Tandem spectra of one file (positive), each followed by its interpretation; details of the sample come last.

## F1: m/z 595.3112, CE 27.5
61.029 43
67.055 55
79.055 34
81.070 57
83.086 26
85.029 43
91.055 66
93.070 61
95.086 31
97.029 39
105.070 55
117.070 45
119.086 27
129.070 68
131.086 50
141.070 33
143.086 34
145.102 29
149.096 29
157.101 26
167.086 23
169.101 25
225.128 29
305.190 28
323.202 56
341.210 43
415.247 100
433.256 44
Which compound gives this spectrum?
Fragments with one fitting formula: 169.101 C13H13+, 167.086 C13H11+, 157.101 C12H13+, 149.096 C10H13O+, 145.102 C11H13+, 143.086 C11H11+, 141.070 C11H9+, 131.086 C10H11+, 129.070 C10H9+, 119.086 C9H11+, 117.070 C9H9+, 105.070 C8H9+, 97.029 C5H5O2+, 95.086 C7H11+, 93.070 C7H9+, 91.055 C7H7+, 85.029 C4H5O2+, 83.086 C6H11+, 81.070 C6H9+, 79.055 C6H7+, 67.055 C5H7+. Formula: undetermined. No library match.

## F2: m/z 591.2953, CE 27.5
55.019 6 C3H3O+
57.071 12 C4H9+
79.055 6 C6H7+
85.065 6 C5H9O+
91.055 27 C7H7+
93.070 11 C7H9+
95.050 6 C6H7O+
103.055 9 C8H7+
105.070 8 C8H9+
117.070 5 C9H9+
119.050 19 C8H7O+
121.065 7 C8H9O+
122.037 6
131.049 5 C9H7O+
133.065 9 C9H9O+
135.044 12 C8H7O2+
137.060 100 C8H9O2+
147.044 17 C9H7O2+
149.060 6 C9H9O2+
150.068 6
161.060 15 C10H9O2+
162.067 22 C10H10O2+•
177.055 6 C10H9O3+
179.070 10 C10H11O3+
203.070 13 C12H11O3+
307.096 9 C19H15O4+
327.123 10 C19H19O5+
365.213 9
What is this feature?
Ion formula probably C35H43O8+. Estimated probability 0.51.

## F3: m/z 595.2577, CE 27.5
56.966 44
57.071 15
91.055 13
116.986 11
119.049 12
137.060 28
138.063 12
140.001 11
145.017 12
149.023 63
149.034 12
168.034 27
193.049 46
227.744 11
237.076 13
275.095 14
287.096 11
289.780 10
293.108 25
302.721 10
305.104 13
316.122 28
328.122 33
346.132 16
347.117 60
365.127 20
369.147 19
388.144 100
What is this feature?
Fragments with one fitting formula: 149.034 C7H5N2O2+, 119.049 C8H7O+, 91.055 C7H7+. Formula: undetermined. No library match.

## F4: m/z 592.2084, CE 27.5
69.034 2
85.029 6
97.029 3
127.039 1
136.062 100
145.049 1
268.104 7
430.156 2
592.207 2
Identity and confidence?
Fragments with one fitting formula: 136.062 C5H6N5+, 85.029 C4H5O2+. Formula: undetermined. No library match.

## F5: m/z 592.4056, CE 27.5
56.050 4 C3H6N+
67.055 11 C5H7+
69.034 6 C4H5O+
69.071 4
79.055 11 C6H7+
80.050 3
81.070 13 C6H9+
82.066 4 C5H8N+
91.055 4
93.070 22 C7H9+
94.066 19 C6H8N+
95.050 5 C6H7O+
95.086 23 C7H11+
96.081 3
97.066 5 C6H9O+
105.070 9 C8H9+
110.097 10 C7H12N+
111.081 12 C7H11O+
122.097 35 C8H12N+
123.081 30 C8H11O+
128.107 32 C7H14NO+
140.107 100 C8H14NO+
141.091 10 C8H13O2+
158.118 7 C8H16NO2+
272.259 8 C16H34NO2+
382.332 7 C23H44NO3+
394.331 16 C24H44NO3+
412.341 44 C24H46NO4+
Best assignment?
Probably HexCer 24:1;O4, C30H57NO10, as [M+H]+. Estimated probability 0.75.

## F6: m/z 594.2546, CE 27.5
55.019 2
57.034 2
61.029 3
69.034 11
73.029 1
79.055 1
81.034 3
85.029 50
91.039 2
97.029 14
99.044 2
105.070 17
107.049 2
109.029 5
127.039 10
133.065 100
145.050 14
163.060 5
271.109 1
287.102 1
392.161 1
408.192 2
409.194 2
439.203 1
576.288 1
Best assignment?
Ranked ion formulas (unconfirmed): C29H40NO12+ 0.75. If C29H40NO12+: fragments: 163.060 C6H11O5+, 145.050 C6H9O4+, 133.065 C9H9O+, 127.039 C6H7O3+, 109.029 C6H5O2+, 105.070 C8H9+, 97.029 C5H5O2+, 85.029 C4H5O2+, 69.034 C4H5O+. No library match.

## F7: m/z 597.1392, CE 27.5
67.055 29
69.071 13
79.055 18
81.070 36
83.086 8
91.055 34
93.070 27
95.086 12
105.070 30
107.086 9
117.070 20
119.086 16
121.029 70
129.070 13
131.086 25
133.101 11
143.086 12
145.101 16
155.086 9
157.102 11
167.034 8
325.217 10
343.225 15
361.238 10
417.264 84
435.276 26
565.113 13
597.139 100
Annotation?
Losses from the precursor: CH4O to 565.113. Fragments with one fitting formula: 157.102 C12H13+, 155.086 C12H11+, 145.101 C11H13+, 143.086 C11H11+, 133.101 C10H13+, 131.086 C10H11+, 129.070 C10H9+, 119.086 C9H11+, 117.070 C9H9+, 107.086 C8H11+, 105.070 C8H9+, 95.086 C7H11+, 93.070 C7H9+, 91.055 C7H7+, 81.070 C6H9+, 79.055 C6H7+. Formula: undetermined. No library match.

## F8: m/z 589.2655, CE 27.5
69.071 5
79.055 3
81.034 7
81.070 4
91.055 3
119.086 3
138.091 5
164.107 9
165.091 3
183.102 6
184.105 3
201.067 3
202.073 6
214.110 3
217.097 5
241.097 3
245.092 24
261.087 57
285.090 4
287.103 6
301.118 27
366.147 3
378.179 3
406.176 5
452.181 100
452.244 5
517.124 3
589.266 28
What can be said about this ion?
Fragments with one fitting formula: 164.107 C10H14NO+, 81.034 C5H5O+. Ranked ion formulas (unconfirmed): C32H37N4O7+ 0.09. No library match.

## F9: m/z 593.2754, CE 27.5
95.985 7 C4O3+•
119.961 7
283.090 9
445.206 12 C31H27NO2+•
447.219 11 C29H27N4O+
533.254 28 C33H33N4O3+ (C2H4O2 lost)
593.277 100 C35H37N4O5+ precursor
Annotation?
Ion formula probably C35H37N4O5+. Estimated probability 0.51.

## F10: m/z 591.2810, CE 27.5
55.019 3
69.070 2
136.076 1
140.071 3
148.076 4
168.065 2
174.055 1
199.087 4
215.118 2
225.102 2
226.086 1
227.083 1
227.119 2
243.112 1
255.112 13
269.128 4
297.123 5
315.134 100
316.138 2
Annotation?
Ranked ion formulas (unconfirmed): C32H39N4O7+ 0.10. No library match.

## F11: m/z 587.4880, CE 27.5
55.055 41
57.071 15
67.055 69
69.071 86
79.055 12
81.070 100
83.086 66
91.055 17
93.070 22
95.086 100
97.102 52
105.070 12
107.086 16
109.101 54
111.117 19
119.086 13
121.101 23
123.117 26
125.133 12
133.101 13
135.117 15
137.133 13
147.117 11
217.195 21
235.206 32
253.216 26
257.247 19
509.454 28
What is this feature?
Fragments with one fitting formula: 147.117 C11H15+, 137.133 C10H17+, 135.117 C10H15+, 133.101 C10H13+, 125.133 C9H17+, 123.117 C9H15+, 121.101 C9H13+, 119.086 C9H11+, 111.117 C8H15+, 109.101 C8H13+, 107.086 C8H11+, 105.070 C8H9+, 97.102 C7H13+, 95.086 C7H11+, 93.070 C7H9+, 91.055 C7H7+, 83.086 C6H11+, 81.070 C6H9+, 79.055 C6H7+. Formula: undetermined. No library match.

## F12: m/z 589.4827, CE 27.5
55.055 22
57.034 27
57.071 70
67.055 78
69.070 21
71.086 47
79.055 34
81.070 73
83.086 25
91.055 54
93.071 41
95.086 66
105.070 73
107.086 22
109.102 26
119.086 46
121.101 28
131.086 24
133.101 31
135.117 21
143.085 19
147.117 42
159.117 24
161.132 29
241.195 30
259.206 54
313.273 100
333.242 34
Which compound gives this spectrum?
Fragments with one fitting formula: 161.132 C12H17+, 159.117 C12H15+, 147.117 C11H15+, 143.085 C11H11+, 135.117 C10H15+, 133.101 C10H13+, 131.086 C10H11+, 121.101 C9H13+, 119.086 C9H11+, 109.102 C8H13+, 107.086 C8H11+, 105.070 C8H9+, 95.086 C7H11+, 91.055 C7H7+, 81.070 C6H9+, 79.055 C6H7+, 71.086 C5H11+, 69.070 C5H9+. Formula: undetermined. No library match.

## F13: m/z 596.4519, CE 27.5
55.055 19 C4H7+
67.055 85 C5H7+
69.071 22 C5H9+
79.055 38 C6H7+
81.071 88 C6H9+
83.086 15 C6H11+
91.055 45 C7H7+
93.070 82 C7H9+
95.086 73 C7H11+
105.070 35 C8H9+
107.086 40 C8H11+
109.102 26 C8H13+
117.071 14 C9H9+
119.086 27 C9H11+
121.101 71 C9H13+
123.117 12 C9H15+
131.085 26 C10H11+
133.102 23 C10H13+
135.117 36 C10H15+
145.101 23 C11H13+
147.117 13 C11H15+
159.118 17 C12H15+
161.133 12 C12H17+
171.117 12 C13H15+
277.218 19
465.375 19
483.384 26 C32H51O3+
501.393 100 C32H53O4+ (C2H9NO3 lost)
What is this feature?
Ion C34H62NO7+, likely [M+NH4]+ of C34H58O7; structure open. Estimated probability 0.75.

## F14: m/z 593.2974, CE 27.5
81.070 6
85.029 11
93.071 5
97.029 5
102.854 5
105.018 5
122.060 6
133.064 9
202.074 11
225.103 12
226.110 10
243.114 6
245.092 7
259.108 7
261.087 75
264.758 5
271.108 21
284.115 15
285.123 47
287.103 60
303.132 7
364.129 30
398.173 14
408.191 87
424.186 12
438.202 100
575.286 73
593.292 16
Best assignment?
Fragments with one fitting formula: 133.064 C9H9O+, 97.029 C5H5O2+, 85.029 C4H5O2+, 81.070 C6H9+. Ranked ion formulas (unconfirmed): C32H41N4O7+ 0.29. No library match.

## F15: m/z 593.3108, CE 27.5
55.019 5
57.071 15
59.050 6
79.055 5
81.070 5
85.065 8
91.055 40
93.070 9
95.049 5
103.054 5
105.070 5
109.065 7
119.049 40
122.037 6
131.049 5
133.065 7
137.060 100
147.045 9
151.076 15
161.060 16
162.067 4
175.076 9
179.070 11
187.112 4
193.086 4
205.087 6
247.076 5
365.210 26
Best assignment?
Fragments with one fitting formula: 151.076 C9H11O2+, 109.065 C7H9O+, 105.070 C8H9+, 93.070 C7H9+, 91.055 C7H7+, 79.055 C6H7+. Formula: undetermined. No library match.

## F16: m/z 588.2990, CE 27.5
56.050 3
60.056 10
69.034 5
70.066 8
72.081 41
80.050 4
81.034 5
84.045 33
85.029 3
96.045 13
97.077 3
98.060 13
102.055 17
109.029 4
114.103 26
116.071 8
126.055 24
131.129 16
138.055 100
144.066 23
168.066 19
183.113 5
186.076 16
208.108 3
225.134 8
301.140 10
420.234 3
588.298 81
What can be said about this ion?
Fragments with one fitting formula: 168.066 C8H10NO3+, 144.066 C6H10NO3+, 138.055 C7H8NO2+, 131.129 C5H15N4+, 126.055 C6H8NO2+, 116.071 C5H10NO2+, 114.103 C5H12N3+, 102.055 C4H8NO2+, 98.060 C5H8NO+, 96.045 C5H6NO+, 84.045 C4H6NO+, 81.034 C5H5O+, 70.066 C4H8N+, 69.034 C4H5O+. Formula: undetermined. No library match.

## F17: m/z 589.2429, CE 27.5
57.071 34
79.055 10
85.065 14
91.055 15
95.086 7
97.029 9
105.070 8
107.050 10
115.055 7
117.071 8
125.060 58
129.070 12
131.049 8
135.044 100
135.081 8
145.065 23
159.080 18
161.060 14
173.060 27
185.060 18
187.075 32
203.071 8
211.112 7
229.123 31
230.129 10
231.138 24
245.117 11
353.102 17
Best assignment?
Fragments with one fitting formula: 135.081 C9H11O+, 129.070 C10H9+, 125.060 C7H9O2+, 117.071 C9H9+, 115.055 C9H7+, 107.050 C7H7O+, 105.070 C8H9+, 95.086 C7H11+, 91.055 C7H7+, 85.065 C5H9O+. Formula: undetermined. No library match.

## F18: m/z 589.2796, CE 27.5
57.071 48 C4H9+
91.054 29 C7H7+
93.065 13
103.004 13 C3H3O4+
103.055 20 C8H7+
105.070 33 C8H9+
131.050 20 C9H7O+
137.060 100 C8H9O2+
161.059 40 C10H9O2+
187.075 15 C12H11O2+
278.133 14
Identity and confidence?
Ion formula probably C35H41O8+. Estimated probability 0.74.

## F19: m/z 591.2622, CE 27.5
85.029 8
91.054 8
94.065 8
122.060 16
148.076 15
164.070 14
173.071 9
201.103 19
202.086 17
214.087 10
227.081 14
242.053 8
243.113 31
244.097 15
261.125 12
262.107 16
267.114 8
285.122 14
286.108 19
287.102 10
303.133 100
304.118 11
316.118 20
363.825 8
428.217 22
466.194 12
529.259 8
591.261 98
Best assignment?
Fragments with one fitting formula: 122.060 C7H8NO+, 94.065 C6H8N+, 91.054 C7H7+, 85.029 C4H5O2+. Formula: undetermined. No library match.

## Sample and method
Source given for the study: Ginkgo biloba
Acquired on: Q Exactive
Dataset: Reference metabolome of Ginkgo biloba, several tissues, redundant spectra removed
